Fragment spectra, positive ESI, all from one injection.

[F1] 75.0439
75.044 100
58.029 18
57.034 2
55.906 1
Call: Likely formula C3H6O2 ([M+H]+, ion C3H7O2+). Retention 9.0 min.

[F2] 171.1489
171.149 100 precursor
157.018 50
89.071 42 C3H9N2O+ loss of C6H10
72.044 17 C3H6NO+ loss of C6H13N
57.070 5 C4H9+
83.085 5 C6H11+ loss of C3H8N2O
73.028 4
87.044 3
143.002 3
128.986 3
153.091 3
125.096 2 C8H13O+ loss of CH6N2
155.002 2
69.070 2
153.041 2
115.039 2
111.080 2
114.971 2
101.060 2
Call: Best ion formula, uncertain: C9H19N2O+. Confidence 0.81. Retention 9.0 min.

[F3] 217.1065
155.070 100 C8H11O3+ loss of C2H6O2
217.106 88 precursor
173.081 79 C8H13O4+ loss of C2H4O
111.044 40 C6H7O2+
129.055 16 C6H9O3+ loss of C4H8O2
89.060 12 C4H9O2+
101.060 9 C5H9O2+
199.097 8 C10H15O4+ loss of H2O
83.049 5 C5H7O+
85.065 4 C5H9O+
83.086 3
Call: Tentatively Lactone G (AA-DEG), O=C1CCCCC(=O)OCCOCCO1 or a related isomer (C10H16O5, [M+H]+). Confidence 0.62. Retention 9.2 min.
Candidates for C10H16O5 [M+H]+, with the chance of each: 0.47 Lactone G (AA-DEG), O=C1CCCCC(=O)OCCOCCO1; 0.53 other

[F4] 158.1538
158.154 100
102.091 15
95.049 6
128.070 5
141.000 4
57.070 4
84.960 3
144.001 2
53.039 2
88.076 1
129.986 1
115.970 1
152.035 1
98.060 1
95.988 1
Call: Best ion formula, uncertain: C9H20NO+. Retention 9.1 min.

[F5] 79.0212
79.021 100 precursor
63.998 54
61.011 19 C2H5S+ loss of H2O
62.019 5
62.990 2
Call: Best structure, with high confidence: Dimethyl sulfoxide, C[S+](C)[O-] (C2H6OS, [M+H]+). Confidence 0.90. Retention 9.2 min.
Candidates for C2H6OS [M+H]+, with the chance of each: 0.90 Dimethyl sulfoxide, C[S+](C)[O-]; 0.10 other

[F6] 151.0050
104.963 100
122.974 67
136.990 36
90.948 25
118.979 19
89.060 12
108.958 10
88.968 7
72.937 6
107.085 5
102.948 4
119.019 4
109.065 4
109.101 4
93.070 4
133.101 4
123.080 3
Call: Likely inorganic or metal-containing ion. Confidence 0.80. Retention 9.1 min.

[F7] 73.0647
55.054 100 C4H7+ loss of H2O
73.065 84 precursor
53.002 5
53.039 4
Call: Likely formula C4H8O ([M+H]+, ion C4H9O+). Class: Organooxygen compounds. Confidence 0.95. Retention 9.3 min.
Candidates for C4H8O [M+H]+, with the chance of each: 0.47 Butanone, CCC(C)=O; 0.11 2-methylpropanal, CC(C)C=O; 0.42 other

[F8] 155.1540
155.154 100 precursor
73.076 14 C3H9N2+ loss of C6H10
109.101 5 C8H13+ loss of CH6N2
98.984 4
95.085 2 C7H11+ loss of C2H8N2
104.963 2
67.054 2 C5H7+ loss of C4H12N2
122.974 2
83.049 2
137.096 1
127.075 1
108.959 1
136.989 1
83.086 1 C6H11+ loss of C3H8N2
81.070 1 C6H9+ loss of C3H10N2
137.071 1
111.044 1
127.015 1
113.060 1
127.112 1
109.065 1
55.054 1 C4H7+
137.060 1
95.049 1
99.044 1
90.948 1
93.070 1
108.969 1
Call: Best ion formula, uncertain: C9H19N2+. The call may need more than this one scan. Confidence 0.81. Retention 9.2 min.

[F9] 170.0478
170.048 100 precursor
152.037 62 C4H10NO3S+ loss of H2O
108.011 9 C2H6NO2S+ loss of C2H6O2
70.065 6 C4H8N+ loss of H4O4S
159.013 4
134.027 2
Call: Tentatively 2-(2-hydroxyethylamino)ethanesulfonic acid, O=S(=O)(O)CCNCCO (C4H11NO4S, [M+H]+). Class: Organic sulfonic acids and derivatives. Confidence 0.58. Retention 9.2 min.
Candidates for C4H11NO4S [M+H]+, with the chance of each: 0.58 2-(2-hydroxyethylamino)ethanesulfonic acid, O=S(=O)(O)CCNCCO; 0.42 other

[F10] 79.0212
79.021 100 precursor
63.998 55
61.011 19 C2H5S+ loss of H2O
62.019 5
62.990 2
Call: Best structure, with high confidence: Dimethyl sulfoxide, C[S+](C)[O-] (C2H6OS, [M+H]+). Confidence 0.90. Retention 9.1 min.
Candidates for C2H6OS [M+H]+, with the chance of each: 0.90 Dimethyl sulfoxide, C[S+](C)[O-]; 0.10 other

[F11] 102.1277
102.128 100 precursor
74.060 14
74.096 13 C4H12N+ loss of C2H4
58.065 12 C3H8N+ loss of C3H8
57.070 4 C4H9+ loss of C2H7N
56.050 3
85.028 3
60.045 3
72.081 2 C4H10N+ loss of C2H6
84.081 1
85.065 1
57.034 1
84.044 1
60.081 1 C3H10N+ loss of C3H6
Call: The ion is C6H16N+. Class: Organonitrogen compounds. Confidence 1.00. Retention 9.1 min.

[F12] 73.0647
55.054 100 C4H7+ loss of H2O
73.065 88 precursor
53.039 4
53.002 4
Call: Likely formula C4H8O ([M+H]+, ion C4H9O+). Class: Organooxygen compounds. Confidence 0.95. Retention 9.1 min.
Candidates for C4H8O [M+H]+, with the chance of each: 0.47 Butanone, CCC(C)=O; 0.11 2-methylpropanal, CC(C)C=O; 0.42 other

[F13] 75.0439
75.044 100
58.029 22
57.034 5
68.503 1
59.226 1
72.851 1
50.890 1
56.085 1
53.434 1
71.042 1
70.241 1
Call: Likely formula C3H6O2 ([M+H]+, ion C3H7O2+). Retention 9.2 min.

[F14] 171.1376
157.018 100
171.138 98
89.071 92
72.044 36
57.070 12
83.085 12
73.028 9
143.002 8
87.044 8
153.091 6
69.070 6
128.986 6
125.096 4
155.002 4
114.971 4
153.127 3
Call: Likely formula C10H18O2 ([M+H]+, ion C10H19O2+). Retention 9.1 min.

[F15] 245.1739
115.039 100 C5H7O3+
217.100 53
215.102 31
87.044 18 C4H7O2+
57.070 16 C4H9+
197.092 14
200.091 10
117.102 9
133.050 8 C5H9O4+
114.055 7
189.064 6
63.059 5
227.142 5
59.996 5
212.940 5
200.037 4
99.979 4
149.927 4
54.929 4
145.180 4
60.044 4
Call: Likely formula C13H24O4 ([M+H]+, ion C13H25O4+). Class: Fatty Acyls. This scan alone may not settle the call. Confidence 0.75. Retention 9.2 min.

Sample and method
Instrument: Q Exactive HF
Preparation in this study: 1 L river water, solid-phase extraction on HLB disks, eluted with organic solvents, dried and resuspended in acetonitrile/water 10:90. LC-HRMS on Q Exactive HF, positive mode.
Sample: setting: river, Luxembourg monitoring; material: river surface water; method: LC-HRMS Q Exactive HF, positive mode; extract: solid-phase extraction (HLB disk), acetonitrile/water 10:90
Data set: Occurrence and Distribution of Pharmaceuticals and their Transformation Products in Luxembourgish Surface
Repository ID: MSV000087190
